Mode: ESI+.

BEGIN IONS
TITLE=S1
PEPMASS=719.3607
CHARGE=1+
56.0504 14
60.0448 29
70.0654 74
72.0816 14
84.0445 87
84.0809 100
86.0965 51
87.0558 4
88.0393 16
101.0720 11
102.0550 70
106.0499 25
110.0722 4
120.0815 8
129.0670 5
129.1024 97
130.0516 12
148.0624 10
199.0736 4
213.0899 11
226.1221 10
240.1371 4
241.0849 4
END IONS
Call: By mass alone: 120.0815 C8H10N+, 106.0499 C3H8NO3+, 102.0550 C4H8NO2+, 101.0720 C4H9N2O+, 88.0393 C3H6NO2+, 86.0965 C5H12N+, 84.0809 C5H10N+, 84.0445 C4H6NO+, 72.0816 C4H10N+, 70.0654 C4H8N+, 60.0448 C2H6NO+, 56.0504 C3H6N+. Commonly read as 86.0965 (leucine or isoleucine immonium), 84.0809 (lysine or pipecolate immonium), 84.0445 (glutamate or glutamine fragment), though other structures fit. RT = 140 s

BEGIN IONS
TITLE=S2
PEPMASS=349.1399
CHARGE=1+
70.0658 20 C4H8N+
72.0812 6 C4H10N+
84.0815 8 C5H10N+
86.0965 40 C5H12N+
120.0822 29
129.1034 6 C6H13N2O+
132.1032 7
136.0633 9
191.1197 7
215.1205 6
243.1127 100 C14H15N2O2+
244.1176 13
271.1071 38 C15H15N2O3+ (loss of C2H6O3)
272.1143 6 C12H18NO6+ (loss of C5H3N)
278.0441 6
285.1228 42 C16H17N2O3+ (loss of CH2O2 + H2O)
286.1299 7
303.1324 58 C16H19N2O4+ (loss of CH2O2)
304.1404 16 C16H20N2O4+•
313.1203 13 C17H17N2O4+ (loss of 2 H2O)
321.1490 26
331.1325 18
349.1388 31 C17H21N2O6+ (precursor)
END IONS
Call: C17H21N2O6+; most likely C17H20N2O6 as [M+H]+. No structure assigned. (p = 0.85). RT = 154 s

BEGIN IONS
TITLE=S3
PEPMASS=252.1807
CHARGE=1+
59.0496 11 C3H7O+
101.0598 100 C5H9O2+
102.0642 8
END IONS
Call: Best ion formula, uncertain: C11H26NO5+. (p = 0.80). RT = 163 s

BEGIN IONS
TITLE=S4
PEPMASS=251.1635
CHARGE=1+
59.0496 44 C3H7O+
85.0657 15 C5H9O+
93.0709 16 C7H9+
101.0598 100 C5H9O2+
102.0559 4
109.0660 4
111.0816 8 C7H11O+
117.0928 5
123.0820 17
125.0970 6 C8H13O+
133.1031 21
135.0819 4
136.0639 5
149.0976 5
151.1136 17
169.1249 31
170.1280 4
175.1132 8
215.1455 4
233.1575 16
251.1639 47 C15H23O3+ (precursor)
END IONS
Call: Composition C15H23O3+; not identified further. This scan alone may not settle the call. (p = 0.96). RT = 164 s

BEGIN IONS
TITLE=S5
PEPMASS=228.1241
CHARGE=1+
57.0343 6 C3H5O+
60.0816 17 C3H10N+
67.0550 7 C5H7+
69.0705 8 C5H9+
81.0707 4 C6H9+
95.0861 9 C7H11+
107.9976 4
109.1025 31
114.0548 39 C5H8NO2+
125.0978 5
126.0262 5
126.0562 6
127.0326 38
163.9422 4
173.1184 6 C9H17O3+ (loss of C2HNO)
182.1178 100 C10H16NO2+ (loss of CH2O2)
183.1231 8
185.1008 23
186.1064 29
END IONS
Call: C11H18NO4+; most likely C11H17NO4 as [M+H]+. No structure assigned. This scan alone may not settle the call. (p = 0.91). RT = 170 s.
Chance of each structure for C11H17NO4 [M+H]+: 2-(2,6-dioxopiperidin-1-yl)-4-methylpentanoic acid, CC(C)CC(C(=O)O)N1C(=O)CCCC1=O, p=13%; 2-(2,6-dioxopiperidin-1-yl)-3-methylpentanoic acid, CCC(C)C(C(=O)O)N1C(=O)CCCC1=O, p=12%; 2-(2,6-dioxopiperidin-1-yl)hexanoic acid, CCCCC(C(=O)O)N1C(=O)CCCC1=O, p=7%; other, p=68%

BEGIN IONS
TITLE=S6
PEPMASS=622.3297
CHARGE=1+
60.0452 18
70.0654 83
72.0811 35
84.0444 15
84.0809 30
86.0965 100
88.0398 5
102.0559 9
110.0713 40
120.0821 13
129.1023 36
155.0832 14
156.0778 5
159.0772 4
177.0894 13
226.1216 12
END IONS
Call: By mass alone: 102.0559 C4H8NO2+, 86.0965 C5H12N+, 84.0809 C5H10N+, 84.0444 C4H6NO+, 72.0811 C4H10N+, 70.0654 C4H8N+, 60.0452 C2H6NO+. Commonly read as 86.0965 (leucine or isoleucine immonium), 84.0809 (lysine or pipecolate immonium), 84.0444 (glutamate or glutamine fragment), though other structures fit. RT = 179 s

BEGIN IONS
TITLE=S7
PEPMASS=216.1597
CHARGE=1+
57.0342 4 C3H5O+
69.0706 7 C5H9+
93.0706 6 C7H9+
107.0867 5
109.1021 5 C8H13+
111.0449 11 C6H7O2+
111.0814 6 C7H11O+
135.1171 32 C10H15+ (loss of CH7NO3)
152.1436 26 C10H18N+ (loss of CH2O2 + H2O)
153.1294 15
155.0723 22
170.1553 6
173.0835 20
194.9463 17
198.1491 100 C11H20NO2+ (loss of H2O)
199.1359 4
199.1553 16
END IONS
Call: C11H22NO3+; most likely C11H21NO3 as [M+H]+. No structure assigned. (p = 0.84). RT = 186 s

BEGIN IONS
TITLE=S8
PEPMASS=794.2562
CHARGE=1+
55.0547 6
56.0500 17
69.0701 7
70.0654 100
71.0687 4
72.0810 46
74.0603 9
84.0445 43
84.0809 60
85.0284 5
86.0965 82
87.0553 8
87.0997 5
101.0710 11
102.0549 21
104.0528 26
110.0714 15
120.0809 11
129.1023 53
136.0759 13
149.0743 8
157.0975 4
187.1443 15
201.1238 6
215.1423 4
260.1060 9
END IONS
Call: By mass alone: 120.0809 C8H10N+, 102.0549 C4H8NO2+, 101.0710 C4H9N2O+, 87.0553 C3H7N2O+, 86.0965 C5H12N+, 84.0809 C5H10N+, 84.0445 C4H6NO+, 74.0603 C3H8NO+, 72.0810 C4H10N+, 70.0654 C4H8N+, 69.0701 C5H9+, 56.0500 C3H6N+, 55.0547 C4H7+. Commonly read as 86.0965 (leucine or isoleucine immonium), 84.0809 (lysine or pipecolate immonium), 84.0445 (glutamate or glutamine fragment), though other structures fit. RT = 187 s

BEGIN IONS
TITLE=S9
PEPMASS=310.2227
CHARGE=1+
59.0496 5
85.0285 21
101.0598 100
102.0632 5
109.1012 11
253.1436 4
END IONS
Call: Tentative formulas, best first: C14H32NO6+, score 0.87. Top candidate: [M+NH4]+ of C14H28O6. If C14H32NO6+: peaks explained: 109.1012 C8H13+, 101.0598 C5H9O2+, 85.0285 C4H5O2+, 59.0496 C3H7O+. RT = 194 s

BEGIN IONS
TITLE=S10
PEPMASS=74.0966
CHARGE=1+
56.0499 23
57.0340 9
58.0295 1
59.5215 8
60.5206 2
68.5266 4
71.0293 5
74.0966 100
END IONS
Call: Best ion formula, uncertain: C4H12N+. RT = 221 s

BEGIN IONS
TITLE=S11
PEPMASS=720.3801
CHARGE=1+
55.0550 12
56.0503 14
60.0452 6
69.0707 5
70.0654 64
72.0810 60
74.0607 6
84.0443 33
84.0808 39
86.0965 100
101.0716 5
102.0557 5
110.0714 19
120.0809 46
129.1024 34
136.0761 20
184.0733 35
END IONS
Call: By mass alone: 136.0761 C8H10NO+, 120.0809 C8H10N+, 102.0557 C4H8NO2+, 86.0965 C5H12N+, 84.0808 C5H10N+, 84.0443 C4H6NO+, 74.0607 C3H8NO+, 72.0810 C4H10N+, 70.0654 C4H8N+, 69.0707 C5H9+, 60.0452 C2H6NO+, 56.0503 C3H6N+, 55.0550 C4H7+. Commonly read as 136.0761 (tyrosine immonium), 120.0809 (phenylalanine immonium), 84.0808 (lysine or pipecolate immonium), though other structures fit. RT = 240 s

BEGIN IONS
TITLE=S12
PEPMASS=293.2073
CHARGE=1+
57.0703 9 C4H9+
67.0549 2 C5H7+
69.0338 8 C4H5O+
69.0706 2 C5H9+
71.0863 4 C5H11+
81.0707 4 C6H9+
83.0864 5 C6H11+
85.0285 20 C4H5O2+
93.0704 2 C7H9+
95.0864 4 C7H11+
99.0812 2 C6H11O+
101.0235 11 C4H5O3+
104.1078 2
107.0866 4 C8H11+
109.1020 2 C8H13+
111.0451 4 C6H7O2+
119.0863 1 C9H11+
121.1027 4
125.0969 1 C8H13O+
129.0546 6 C6H9O3+
133.0664 5
133.1027 4
137.0977 1
139.1136 5
161.0976 2
165.0570 1
175.1143 9
179.1079 2
184.0758 4
193.1257 7
203.1091 1
221.1174 24
239.1312 5
240.1028 2
277.2210 5
293.2079 100 C16H30NaO3+ (precursor)
END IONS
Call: Best ion formula, uncertain: C16H30NaO3+. This ion alone may not settle the call. (p = 0.60). RT = 292 s

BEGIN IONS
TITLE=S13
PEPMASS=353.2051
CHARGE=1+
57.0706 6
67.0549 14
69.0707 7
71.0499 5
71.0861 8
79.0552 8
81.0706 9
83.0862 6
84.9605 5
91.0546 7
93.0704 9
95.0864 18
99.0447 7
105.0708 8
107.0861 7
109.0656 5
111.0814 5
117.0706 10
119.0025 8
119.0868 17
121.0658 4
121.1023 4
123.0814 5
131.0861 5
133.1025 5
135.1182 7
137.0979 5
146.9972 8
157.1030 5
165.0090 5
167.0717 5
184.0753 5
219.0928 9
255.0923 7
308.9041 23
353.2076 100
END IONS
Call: By mass alone: 131.0861 C10H11+, 123.0814 C8H11O+, 121.0658 C8H9O+, 117.0706 C9H9+, 111.0814 C7H11O+, 109.0656 C7H9O+, 107.0861 C8H11+, 105.0708 C8H9+, 99.0447 C5H7O2+, 95.0864 C7H11+, 93.0704 C7H9+, 91.0546 C7H7+, 83.0862 C6H11+, 81.0706 C6H9+, 79.0552 C6H7+, 71.0861 C5H11+, 71.0499 C4H7O+, 69.0707 C5H9+, 67.0549 C5H7+, 57.0706 C4H9+. Commonly read as 91.0546 (benzyl or tropylium), though other structures fit. RT = 293 s

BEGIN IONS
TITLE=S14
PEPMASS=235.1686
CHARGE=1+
57.0703 20 C4H9+
81.0700 1 C6H9+
95.0854 1 C7H11+
109.1024 1
121.1015 1 C9H13+
123.0441 1 C7H7O2+
135.1184 1
179.1067 26 C11H15O2+ (loss of C4H8)
180.1099 4
219.1382 1 C14H19O2+ (loss of CH4)
235.1690 100 C15H23O2+ (precursor)
END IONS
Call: [M+H]+ of C15H22O2, probably 3,5-Ditert-butyl-4-hydroxybenzaldehyde, CC(C)(C)c1cc(C=O)cc(C(C)(C)C)c1O. (p = 0.86). RT = 314 s.
Chance of each structure for C15H22O2 [M+H]+: 3,5-Ditert-butyl-4-hydroxybenzaldehyde, CC(C)(C)c1cc(C=O)cc(C(C)(C)C)c1O, p=86%; 3,5-Di-tert-butylsalicylaldehyde, CC(C)(C)c1cc(C=O)c(O)c(C(C)(C)C)c1, p=6%; other, p=8%

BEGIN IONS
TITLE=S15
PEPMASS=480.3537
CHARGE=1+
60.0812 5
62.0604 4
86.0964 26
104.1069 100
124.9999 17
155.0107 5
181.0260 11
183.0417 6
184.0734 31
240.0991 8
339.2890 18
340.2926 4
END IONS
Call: By mass alone: 104.1069 C5H14NO+, 86.0964 C5H12N+. Commonly read as 104.1069 (choline), though other structures fit. RT = 319 s

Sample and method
Organism: Mus musculus
Instrument: Q-Exactive
Preparation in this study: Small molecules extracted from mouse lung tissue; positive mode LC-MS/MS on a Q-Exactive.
Run details: latitude and longitude as deposited: 32.84 N, 117.26 W; genotype: LDLR knockout; time: 4 weeks; medium: high-fat diet; material: lung tissue; setting: In chamber; method: positive mode LC-MS/MS, Q-Exactive; treatment: intermittent hypoxia/hypercapnia (IHH)
Study: Mouse Lung Tissue Extract
Keywords: Mouse, Lung
